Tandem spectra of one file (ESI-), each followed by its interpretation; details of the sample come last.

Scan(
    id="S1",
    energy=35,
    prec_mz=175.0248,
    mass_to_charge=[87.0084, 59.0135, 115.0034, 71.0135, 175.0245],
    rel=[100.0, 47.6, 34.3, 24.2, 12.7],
    ion=["C3H3O3-", "C2H3O2-", "C4H3O4-", "C3H3O2-", "C6H7O6- (precursor)"]
)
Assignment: Best ion formula, uncertain: C6H7O6-. This ion alone may not settle the call. Confidence 0.86. Elutes at 1.1 min.

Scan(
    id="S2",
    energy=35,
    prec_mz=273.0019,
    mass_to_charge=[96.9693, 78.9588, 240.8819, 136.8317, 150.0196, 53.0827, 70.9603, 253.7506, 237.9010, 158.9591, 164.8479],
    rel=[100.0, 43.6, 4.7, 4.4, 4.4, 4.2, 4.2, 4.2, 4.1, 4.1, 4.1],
    ion=["H2O4P-", "O3P-", "", "", "", "", "", "", "", "", ""]
)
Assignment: C6H10O10P-; most likely C6H11O10P as [M-H]-. No structure assigned. Confidence 0.86. Elutes at 3.0 min.
Chance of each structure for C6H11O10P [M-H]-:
glucuronic acid 1-phosphate, O=C(O)C1OC(OP(=O)(O)O)C(O)C(O)C1O, p=0.27
6-phospho-2-dehydro-gluconate, O=C(O)C(=O)C(O)C(O)C(O)COP(=O)(O)O, p=0.03
something else, p=0.70

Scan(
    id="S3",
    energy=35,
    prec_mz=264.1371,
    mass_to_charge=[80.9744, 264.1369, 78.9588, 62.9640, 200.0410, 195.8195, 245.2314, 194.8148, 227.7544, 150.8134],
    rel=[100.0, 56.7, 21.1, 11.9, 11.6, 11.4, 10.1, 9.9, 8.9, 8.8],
    ion=["H2O3P-", "C11H23NO4P- (precursor)", "O3P-", "", "", "", "", "", "", ""]
)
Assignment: C11H23NO4P-; most likely C11H24NO4P as [M-H]-. No structure assigned. A better scan would help confirm this. Confidence 0.77. Elutes at 3.4 min.

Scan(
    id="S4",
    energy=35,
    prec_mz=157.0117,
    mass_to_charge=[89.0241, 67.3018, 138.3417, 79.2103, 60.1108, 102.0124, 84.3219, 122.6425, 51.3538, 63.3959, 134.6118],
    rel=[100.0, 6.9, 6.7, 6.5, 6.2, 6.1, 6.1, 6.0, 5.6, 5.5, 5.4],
    ion=["C3H5O3-", "", "", "", "", "", "", "", "", "", ""]
)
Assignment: Best ion formula, uncertain: C4H6NaO5-. This ion alone may not settle the call. Confidence 0.89. Elutes at 4.6 min.

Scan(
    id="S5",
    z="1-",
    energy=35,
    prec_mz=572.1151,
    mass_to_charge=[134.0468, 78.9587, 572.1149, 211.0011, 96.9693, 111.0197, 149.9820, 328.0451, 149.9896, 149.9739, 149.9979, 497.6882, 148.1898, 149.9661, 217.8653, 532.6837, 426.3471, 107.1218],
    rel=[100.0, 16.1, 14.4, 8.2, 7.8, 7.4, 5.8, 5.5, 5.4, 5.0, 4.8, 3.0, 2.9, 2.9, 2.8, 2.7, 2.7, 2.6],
    ion=["C5H4N5-", "O3P-", "C19H23N7O12P- (precursor)", "C5H8O7P-", "H2O4P-", "C4H3N2O2-", "", "", "", "", "", "", "", "", "", "", "", ""]
)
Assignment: C19H23N7O12P-; most likely C19H24N7O12P as [M-H]-. No structure assigned. Confidence 0.97. Elutes at 4.7 min.
Chance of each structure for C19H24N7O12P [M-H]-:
Nc1ncnc2c1ncn2C1OC(CO)C(OP(=O)(O)OCC2OC(n3ccc(=O)[nH]c3=O)C(O)C2O)C1O, p=0.18
Uridylyladenosine, Nc1ncnc2c1ncn2C1OC(COP(=O)(O)OC2C(CO)OC(n3ccc(=O)[nH]c3=O)C2O)C(O)C1O, p=0.10
Nc1ncnc2c1ncn2C1OC(COP(=O)(O)OC2C(O)C(CO)OC2n2ccc(O)nc2=O)C(O)C1O, p=0.08
something else, p=0.64

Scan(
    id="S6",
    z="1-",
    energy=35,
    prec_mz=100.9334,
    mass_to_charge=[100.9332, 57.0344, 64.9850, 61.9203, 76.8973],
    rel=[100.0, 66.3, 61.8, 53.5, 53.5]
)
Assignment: Reads as inorganic or metal-containing ion. Confidence 0.65. Elutes at 5.1 min.

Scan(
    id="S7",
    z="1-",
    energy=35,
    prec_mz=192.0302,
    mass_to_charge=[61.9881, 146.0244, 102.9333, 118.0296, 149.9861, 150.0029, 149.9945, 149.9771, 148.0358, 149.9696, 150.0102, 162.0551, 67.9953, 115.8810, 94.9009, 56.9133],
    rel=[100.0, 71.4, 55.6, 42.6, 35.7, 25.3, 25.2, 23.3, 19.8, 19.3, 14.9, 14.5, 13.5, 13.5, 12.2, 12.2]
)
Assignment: Best ion formula, uncertain: C9H6NO4-. Much of the strong signal is not assigned to this ion. The spectrum may be mixed. Elutes at 5.7 min.

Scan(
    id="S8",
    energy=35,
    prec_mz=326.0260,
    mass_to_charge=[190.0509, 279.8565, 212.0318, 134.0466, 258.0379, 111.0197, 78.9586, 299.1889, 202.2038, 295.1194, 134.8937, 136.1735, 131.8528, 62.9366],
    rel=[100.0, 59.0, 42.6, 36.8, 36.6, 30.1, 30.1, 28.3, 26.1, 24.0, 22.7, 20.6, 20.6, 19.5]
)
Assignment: No confident match or formula. Elutes at 5.8 min.

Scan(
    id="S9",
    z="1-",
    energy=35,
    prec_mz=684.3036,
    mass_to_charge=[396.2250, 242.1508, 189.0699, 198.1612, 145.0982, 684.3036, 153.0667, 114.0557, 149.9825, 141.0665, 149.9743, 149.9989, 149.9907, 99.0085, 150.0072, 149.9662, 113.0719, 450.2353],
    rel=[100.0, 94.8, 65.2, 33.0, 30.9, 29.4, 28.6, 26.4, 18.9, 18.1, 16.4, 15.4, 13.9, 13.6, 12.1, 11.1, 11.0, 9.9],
    ion=["C18H30N5O5-", "C11H20N3O3-", "", "C10H20N3O-", "C6H13N2O2-", "C29H46N7O10S- (precursor)", "C7H9N2O2-", "C5H8NO2-", "", "C6H9N2O2-", "", "", "", "C4H3O3-", "", "", "C5H9N2O-", ""]
)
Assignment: C29H46N7O10S-; most likely C29H47N7O10S as [M-H]-. No structure assigned. Likely class: Polypeptides. Confidence 0.90. Elutes at 5.9 min.
Chance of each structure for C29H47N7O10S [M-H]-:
CSCCC(NC(C)=O)C(=O)NC(CC(=O)O)C(=O)N1CCCC1C(=O)NCC(=O)N1CCCC1C(=O)NC(CCCCN)C(=O)O (in silico), p=0.19
something else, p=0.81

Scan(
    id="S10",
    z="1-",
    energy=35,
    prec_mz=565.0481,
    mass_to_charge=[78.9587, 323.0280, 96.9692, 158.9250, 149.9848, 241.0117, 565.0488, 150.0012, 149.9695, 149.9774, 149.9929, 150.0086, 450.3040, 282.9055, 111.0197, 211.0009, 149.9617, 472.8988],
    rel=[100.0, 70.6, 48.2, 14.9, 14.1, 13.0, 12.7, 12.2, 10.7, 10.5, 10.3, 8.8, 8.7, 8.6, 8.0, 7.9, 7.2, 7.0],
    ion=["O3P-", "C9H12N2O9P-", "H2O4P-", "", "", "C6H10O8P-", "C15H23N2O17P2- (precursor)", "", "", "", "", "", "", "", "C4H3N2O2-", "C5H8O7P-", "", ""]
)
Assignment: Tentatively Uridine diphosphate glucose, O=c1nc(O)ccn1C1OC(COP(=O)(O)OP(=O)(O)OC2OC(CO)C(O)C(O)C2O)C(O)C1O or a related isomer (C15H24N2O17P2, [M-H]-). Likely class: Pyrimidine nucleotides. Confidence 0.53. Elutes at 6.5 min.
Chance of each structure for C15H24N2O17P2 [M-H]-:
Uridine diphosphate glucose, O=c1nc(O)ccn1C1OC(COP(=O)(O)OP(=O)(O)OC2OC(CO)C(O)C(O)C2O)C(O)C1O, p=0.53
something else, p=0.47

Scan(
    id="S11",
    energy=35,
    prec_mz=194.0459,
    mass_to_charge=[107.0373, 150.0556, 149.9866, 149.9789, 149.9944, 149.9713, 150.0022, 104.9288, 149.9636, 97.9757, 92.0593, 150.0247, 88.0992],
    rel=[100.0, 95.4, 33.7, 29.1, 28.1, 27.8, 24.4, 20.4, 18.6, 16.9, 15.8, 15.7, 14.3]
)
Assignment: Ion formula C9H8NO4-; adduct and structure open. A better scan would help confirm this. Elutes at 6.7 min.

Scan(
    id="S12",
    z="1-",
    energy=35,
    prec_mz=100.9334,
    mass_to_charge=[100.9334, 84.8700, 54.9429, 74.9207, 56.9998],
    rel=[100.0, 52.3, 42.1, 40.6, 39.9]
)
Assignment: Reads as inorganic or metal-containing ion. Confidence 0.65. Elutes at 7.4 min.

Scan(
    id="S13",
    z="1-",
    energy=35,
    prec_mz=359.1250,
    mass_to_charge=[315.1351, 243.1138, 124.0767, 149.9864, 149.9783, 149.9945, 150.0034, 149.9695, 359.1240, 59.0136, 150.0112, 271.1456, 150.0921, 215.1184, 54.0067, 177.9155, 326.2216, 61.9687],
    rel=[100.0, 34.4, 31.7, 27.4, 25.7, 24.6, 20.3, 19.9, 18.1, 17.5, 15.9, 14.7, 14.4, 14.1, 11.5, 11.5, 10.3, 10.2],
    ion=["C17H19N2O4-", "C14H15N2O2-", "C7H10NO-", "", "", "", "C3H4NO6-", "", "C18H19N2O6- (precursor)", "C2H3O2-", "", "", "C9H12NO-", "C13H15N2O-", "", "", "", ""]
)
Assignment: Best ion formula, uncertain: C18H19N2O6-. Confidence 0.60. Elutes at 8.5 min.

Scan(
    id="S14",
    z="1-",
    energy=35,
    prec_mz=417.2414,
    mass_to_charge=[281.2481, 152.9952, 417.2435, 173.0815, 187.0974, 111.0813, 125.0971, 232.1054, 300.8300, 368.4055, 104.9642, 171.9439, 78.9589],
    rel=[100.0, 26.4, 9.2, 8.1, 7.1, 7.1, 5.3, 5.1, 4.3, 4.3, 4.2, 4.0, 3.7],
    ion=["C18H33O2-", "C3H6O5P-", "C21H38O6P- (precursor)", "", "", "C7H11O-", "C8H13O-", "", "", "", "", "", ""]
)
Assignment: Tentatively CPA(18:1(9Z)/0:0), CCCCCCCCC=CCCCCCCCC(=O)OCC1COP(=O)(O)O1 or a related isomer (C21H39O6P, [M-H]-). Likely class: Glycerophospholipids. Confidence 0.63. Elutes at 9.1 min.
Chance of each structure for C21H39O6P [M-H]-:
CPA(18:1(9Z)/0:0), CCCCCCCCC=CCCCCCCCC(=O)OCC1COP(=O)(O)O1, p=0.63
something else, p=0.37

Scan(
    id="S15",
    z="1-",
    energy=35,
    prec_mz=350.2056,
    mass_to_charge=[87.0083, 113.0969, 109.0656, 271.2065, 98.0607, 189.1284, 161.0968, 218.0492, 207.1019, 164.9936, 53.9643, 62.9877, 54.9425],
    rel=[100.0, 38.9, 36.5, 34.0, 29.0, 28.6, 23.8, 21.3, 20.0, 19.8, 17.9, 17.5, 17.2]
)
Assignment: Ion formula C20H29O5-; adduct and structure open. What was isolated is the M+1 isotope of that ion. Confidence 0.96. Elutes at 9.3 min.

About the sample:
Sample origin: Homo sapiens
MS platform: Thermo Fusion Tribrid Orbitrap
Clinical group: non-IBD control
Treatment: none (non-IBD control)
Material: colon biopsy
Run details: chromatography: Reversed phase; ACQUITY UPLC CSH C18 (100 x 1 mm, 1.7 um); factor: Control; sample source: Biopsy
Data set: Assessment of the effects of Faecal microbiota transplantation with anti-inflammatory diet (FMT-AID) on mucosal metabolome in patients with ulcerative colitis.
